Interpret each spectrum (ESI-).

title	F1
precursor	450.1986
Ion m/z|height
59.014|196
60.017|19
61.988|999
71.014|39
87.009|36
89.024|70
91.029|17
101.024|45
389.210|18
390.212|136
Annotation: Fragments with one fitting formula: 89.024 C3H5O3-, 59.014 C2H3O2-. Formula: undetermined. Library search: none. Collision energy 27.5.

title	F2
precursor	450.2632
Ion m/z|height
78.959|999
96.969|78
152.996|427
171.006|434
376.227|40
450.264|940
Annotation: C21H41NO7P-; most likely C21H42NO7P as [M-H]-. No structure assigned. Likely class: Glycerophospholipids. Estimated probability 0.73. Collision energy 27.5.
Structure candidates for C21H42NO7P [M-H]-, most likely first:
  CCCCCCC=CCCCCCCCC(=O)NCCOP(=O)(O)OCC(O)CO (in silico) 17%
  something else 83%
Peaks:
  m/z 450.264 precursor
  m/z 376.227 C18H35NO5P- (loss of C3H6O2)
  m/z 171.006 C3H8O6P-
  m/z 152.996 C3H6O5P-
  m/z 96.969 H2O4P-
  m/z 78.959 O3P-

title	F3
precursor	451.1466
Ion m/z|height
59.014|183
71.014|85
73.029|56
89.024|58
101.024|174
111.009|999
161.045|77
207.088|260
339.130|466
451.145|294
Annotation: Best ion formula, uncertain: C18H27O13-. Estimated probability 0.81. Collision energy 27.5.
Peaks:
  m/z 451.145 precursor
  m/z 339.130 C13H23O10-
  m/z 207.088 C8H15O6-
  m/z 161.045 C6H9O5-
  m/z 111.009 C5H3O3-
  m/z 101.024 C4H5O3-
  m/z 89.024 C3H5O3-
  m/z 73.029 C3H5O2-
  m/z 71.014 C3H3O2-
  m/z 59.014 C2H3O2-

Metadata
Source given for the study: Coptis chinensis
MS platform: Q Exactive
Title: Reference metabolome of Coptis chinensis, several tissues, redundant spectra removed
